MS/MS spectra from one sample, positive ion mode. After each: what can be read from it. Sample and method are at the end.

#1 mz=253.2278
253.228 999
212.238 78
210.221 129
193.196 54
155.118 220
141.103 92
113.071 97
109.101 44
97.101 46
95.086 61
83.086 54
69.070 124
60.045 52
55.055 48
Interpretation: Best ion formula, uncertain: C15H29N2O+. This scan alone may not settle the call. RT = 5.1 min.
Assigned peaks: 55.055 C4H7+; 60.045 C2H6NO+; 69.070 C5H9+; 83.086 C6H11+; 95.086 C7H11+; 97.101 C7H13+; 109.101 C8H13+; 113.071 C5H9N2O+; 141.103 C7H13N2O+; 155.118 C8H15N2O+; 193.196 C14H25+; 210.221 C14H28N+; 253.228 C15H29N2O+ (precursor)

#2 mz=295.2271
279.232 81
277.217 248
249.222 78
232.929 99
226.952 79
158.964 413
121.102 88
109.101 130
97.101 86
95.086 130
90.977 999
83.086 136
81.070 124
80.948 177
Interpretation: C18H31O3+; most likely C18H30O3 as [M+H]+. No structure assigned. Much of the strong signal is not assigned to this ion. RT = 5.2 min

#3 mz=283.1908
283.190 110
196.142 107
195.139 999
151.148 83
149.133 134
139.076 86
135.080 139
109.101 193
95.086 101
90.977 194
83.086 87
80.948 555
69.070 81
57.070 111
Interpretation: C16H27O4+; most likely C16H26O4 as [M+H]+. No structure assigned. RT = 5.2 min.
Assigned peaks: 57.070 C4H9+; 69.070 C5H9+; 83.086 C6H11+; 95.086 C7H11+; 109.101 C8H13+; 135.080 C9H11O+; 139.076 C8H11O2+; 149.133 C11H17+; 151.148 C11H19+; 195.139 C12H19O2+; 283.190 C16H27O4+ (precursor)

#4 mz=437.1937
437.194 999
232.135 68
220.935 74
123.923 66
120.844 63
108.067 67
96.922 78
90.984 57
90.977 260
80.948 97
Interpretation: Best ion formula, uncertain: C24H30NaO6+. This scan alone may not settle the call. RT = 5.2 min

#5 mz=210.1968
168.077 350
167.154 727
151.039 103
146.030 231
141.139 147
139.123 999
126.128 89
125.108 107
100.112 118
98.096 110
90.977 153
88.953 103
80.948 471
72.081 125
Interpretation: Best ion formula, uncertain: C12H24N3+. RT = 5.2 min.
Assigned peaks: 72.081 C4H10N+; 98.096 C6H12N+; 100.112 C6H14N+; 125.108 C7H13N2+; 126.128 C8H16N+; 139.123 C8H15N2+; 141.139 C8H17N2+; 167.154 C10H19N2+

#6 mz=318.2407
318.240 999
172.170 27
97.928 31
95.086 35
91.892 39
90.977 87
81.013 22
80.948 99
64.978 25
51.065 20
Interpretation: Composition C18H33NNaO2+; not identified further. Another ion of the same compound would help confirm this. RT = 5.3 min

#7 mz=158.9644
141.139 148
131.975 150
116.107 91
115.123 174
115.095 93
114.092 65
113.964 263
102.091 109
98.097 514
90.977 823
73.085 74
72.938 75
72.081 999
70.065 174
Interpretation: Reads as inorganic or metal-containing ion. This scan alone may not settle the call. RT = 5.3 min

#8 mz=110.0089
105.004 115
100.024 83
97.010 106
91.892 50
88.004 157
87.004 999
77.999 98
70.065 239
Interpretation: Probably not a sample metabolite as such: magnesium adduct ion, MgC3H4NO2+. RT = 5.3 min

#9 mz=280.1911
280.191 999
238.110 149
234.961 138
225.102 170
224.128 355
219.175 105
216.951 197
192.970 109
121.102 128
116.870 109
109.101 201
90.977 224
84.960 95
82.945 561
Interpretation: Best ion formula, uncertain: C16H26NO3+. RT = 5.4 min

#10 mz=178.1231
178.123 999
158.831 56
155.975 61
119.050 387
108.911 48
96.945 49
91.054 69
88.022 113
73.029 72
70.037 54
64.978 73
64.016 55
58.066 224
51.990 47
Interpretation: Composition C11H16NO+; not identified further. This scan alone may not settle the call. RT = 5.4 min.
Candidates for C11H16NO [M]+, with the chance of each: trimethyl(phenacyl)azanium, C[N+](C)(C)CC(=O)c1ccccc1, p=36%; (2-formylphenyl)methyl-trimethylazanium, C[N+](C)(C)Cc1ccccc1C=O, p=13%; (3-formylphenyl)methyl-trimethylazanium, C[N+](C)(C)Cc1cccc(C=O)c1, p=9%; (4-formylphenyl)methyl-trimethylazanium, C[N+](C)(C)Cc1ccc(C=O)cc1, p=3%; not listed, p=39%
Assigned peaks: 58.066 C3H8N+; 91.054 C7H7+; 119.050 C8H7O+; 178.123 C11H16NO+ (precursor)

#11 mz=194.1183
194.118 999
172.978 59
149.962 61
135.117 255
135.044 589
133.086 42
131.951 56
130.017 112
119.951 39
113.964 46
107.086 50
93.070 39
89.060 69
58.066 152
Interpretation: Best ion formula, uncertain: C11H16NO2+. RT = 5.4 min.
Candidates, with the chance of each: (3-carboxyphenyl)methyl-trimethylazanium, C[N+](C)(C)Cc1cccc(C(=O)O)c1 as [M]+, p=30%; (4-carboxyphenyl)methyl-trimethylazanium, C[N+](C)(C)Cc1ccc(C(=O)O)cc1 as [M]+, p=17%; 1,3-Benzodioxolylbutanamine, CCC(N)Cc1ccc2c(c1)OCO2 as [M+H]+, p=7%; not listed, p=46%
Assigned peaks: 58.066 C3H8N+; 93.070 C7H9+; 107.086 C8H11+; 135.044 C8H7O2+; 135.117 C10H15+; 194.118 C11H16NO2+ (precursor)

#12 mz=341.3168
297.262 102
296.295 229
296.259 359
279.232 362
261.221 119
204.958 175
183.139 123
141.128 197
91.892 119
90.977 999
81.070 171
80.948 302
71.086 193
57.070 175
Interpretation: Best ion formula, uncertain: C20H41N2O2+. Much of the strong signal is not assigned to this ion. RT = 5.4 min

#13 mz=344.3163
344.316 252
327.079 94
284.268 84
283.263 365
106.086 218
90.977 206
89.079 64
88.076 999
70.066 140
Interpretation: Tentatively N,N-bis(2-hydroxyethyl)hexadecanamide, CCCCCCCCCCCCCCCC(=O)N(CCO)CCO or a related isomer (C20H41NO3, [M+H]+). Likely class: Fatty Acyls. RT = 5.4 min.
Candidates for C20H41NO3 [M+H]+, with the chance of each: N,N-bis(2-hydroxyethyl)hexadecanamide, CCCCCCCCCCCCCCCC(=O)N(CCO)CCO, p=64%; 2-(2-hydroxyethylamino)ethyl hexadecanoate, CCCCCCCCCCCCCCCC(=O)OCCNCCO (in silico), p=4%; not listed, p=32%
Assigned peaks: 70.066 C4H8N+; 88.076 C4H10NO+; 106.086 C4H12NO2+; 283.263 C18H35O2+; 344.316 C20H42NO3+ (precursor)

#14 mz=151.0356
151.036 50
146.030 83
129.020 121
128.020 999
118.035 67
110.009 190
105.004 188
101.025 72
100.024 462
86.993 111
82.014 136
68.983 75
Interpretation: Probably not a sample metabolite as such: magnesium adduct ion, MgC5H7N2O2+. RT = 5.4 min

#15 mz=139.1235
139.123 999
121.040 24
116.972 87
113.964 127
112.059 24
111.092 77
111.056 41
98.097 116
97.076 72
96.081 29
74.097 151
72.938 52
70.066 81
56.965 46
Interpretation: Best ion formula, uncertain: C8H15N2+. This scan alone may not settle the call. RT = 5.4 min.
Assigned peaks: 70.066 C4H8N+; 74.097 C4H12N+; 96.081 C6H10N+; 97.076 C5H9N2+; 98.097 C6H12N+; 111.092 C6H11N2+; 139.123 C8H15N2+ (precursor)

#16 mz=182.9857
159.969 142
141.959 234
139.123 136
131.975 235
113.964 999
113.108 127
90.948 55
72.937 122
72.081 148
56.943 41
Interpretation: Reads as inorganic or metal-containing ion. RT = 5.4 min

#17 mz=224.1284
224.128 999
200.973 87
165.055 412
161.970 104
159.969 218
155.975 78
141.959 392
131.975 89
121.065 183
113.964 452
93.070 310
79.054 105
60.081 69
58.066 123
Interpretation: Composition C12H18NO3+; not identified further. RT = 5.5 min

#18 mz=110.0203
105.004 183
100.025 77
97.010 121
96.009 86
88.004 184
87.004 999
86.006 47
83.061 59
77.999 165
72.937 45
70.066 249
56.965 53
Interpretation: Probably not a sample metabolite as such: magnesium adduct ion, MgC2H4N3O+. RT = 5.5 min

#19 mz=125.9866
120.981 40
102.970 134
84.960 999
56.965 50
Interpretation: Probably not a sample metabolite as such: calcium adduct ion, CaC3H4NO2+. RT = 5.5 min

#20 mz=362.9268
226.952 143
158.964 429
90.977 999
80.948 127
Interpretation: Probably not a sample metabolite as such: salt cluster ion, C5H5O10Na6+. RT = 5.5 min

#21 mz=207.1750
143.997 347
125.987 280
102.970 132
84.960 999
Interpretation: Composition C14H23O+; not identified further. This scan alone may not settle the call. Much of the strong signal is not assigned to this ion. RT = 5.5 min

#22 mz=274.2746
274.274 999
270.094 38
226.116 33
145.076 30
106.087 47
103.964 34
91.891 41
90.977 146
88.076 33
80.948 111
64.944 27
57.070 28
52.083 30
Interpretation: Composition C16H36NO2+; not identified further. RT = 5.6 min

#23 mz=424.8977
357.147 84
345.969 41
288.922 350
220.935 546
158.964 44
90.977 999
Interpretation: Reads as inorganic or metal-containing ion. This scan alone may not settle the call. RT = 5.6 min

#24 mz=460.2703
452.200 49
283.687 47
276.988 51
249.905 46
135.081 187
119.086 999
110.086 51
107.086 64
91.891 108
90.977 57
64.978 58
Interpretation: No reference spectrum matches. Formula candidates: C26H38NO6+, score 0.50. Small ions: 135.081 C9H11O+, 119.086 C9H11+, 107.086 C8H11+. RT = 5.6 min

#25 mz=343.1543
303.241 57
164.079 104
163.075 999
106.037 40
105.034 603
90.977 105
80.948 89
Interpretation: [M+H]+ of C20H22O5; probably Di(propylene glycol) dibenzoate, CC(COCC(C)OC(=O)c1ccccc1)OC(=O)c1ccccc1 or a near isomer. This scan alone may not settle the call. RT = 5.6 min.
Candidates for C20H22O5 [M+H]+, with the chance of each: Di(propylene glycol) dibenzoate, CC(COCC(C)OC(=O)c1ccccc1)OC(=O)c1ccccc1, p=26%; 2-(2-benzoyloxypropoxy)propyl benzoate, CC(COC(=O)c1ccccc1)OCC(C)OC(=O)c1ccccc1, p=17%; 3-(3-benzoyloxypropoxy)propyl benzoate, O=C(OCCCOCCCOC(=O)c1ccccc1)c1ccccc1, p=6%; 2-(1-benzoyloxypropan-2-yloxy)propyl benzoate, CC(COC(=O)c1ccccc1)OC(C)COC(=O)c1ccccc1, p=3%; not listed, p=48%
Assigned peaks: 105.034 C7H5O+; 163.075 C10H11O2+

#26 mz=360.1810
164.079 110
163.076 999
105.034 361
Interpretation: [M+NH4]+ of C20H22O5; probably Di(propylene glycol) dibenzoate, CC(COCC(C)OC(=O)c1ccccc1)OC(=O)c1ccccc1 or a near isomer. Likely class: Benzene and substituted derivatives. This scan alone may not settle the call. RT = 5.6 min.
Candidates for C20H22O5 [M+NH4]+, with the chance of each: Di(propylene glycol) dibenzoate, CC(COCC(C)OC(=O)c1ccccc1)OC(=O)c1ccccc1, p=41%; 2-(2-benzoyloxypropoxy)propyl benzoate, CC(COC(=O)c1ccccc1)OCC(C)OC(=O)c1ccccc1, p=15%; 2-(1-benzoyloxypropan-2-yloxy)propyl benzoate, CC(COC(=O)c1ccccc1)OC(C)COC(=O)c1ccccc1, p=7%; 3-(3-benzoyloxypropoxy)propyl benzoate, O=C(OCCCOCCCOC(=O)c1ccccc1)c1ccccc1, p=5%; not listed, p=32%
Assigned peaks: 105.034 C7H5O+; 163.076 C10H11O2+

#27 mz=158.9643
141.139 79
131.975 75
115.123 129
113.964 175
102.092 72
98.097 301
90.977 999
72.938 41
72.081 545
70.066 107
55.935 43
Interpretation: Reads as inorganic or metal-containing ion. This scan alone may not settle the call. RT = 5.7 min

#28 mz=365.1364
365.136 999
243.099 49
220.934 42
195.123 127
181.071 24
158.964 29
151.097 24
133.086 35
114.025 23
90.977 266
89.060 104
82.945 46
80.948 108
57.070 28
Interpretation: Best ion formula, uncertain: C20H22NaO5+. Another ion of the same compound would help confirm this. RT = 5.7 min

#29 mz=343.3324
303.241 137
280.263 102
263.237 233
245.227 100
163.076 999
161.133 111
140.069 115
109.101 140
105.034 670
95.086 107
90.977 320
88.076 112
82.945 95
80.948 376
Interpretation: Best ion formula, uncertain: C20H43N2O2+. Another ion of the same compound would help confirm this. RT = 5.7 min

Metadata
Organism or sample type: Homo sapiens
Instrument: Q Exactive
Material: serum
Project: U19 T1000 Serum Untargeted Metabolomics
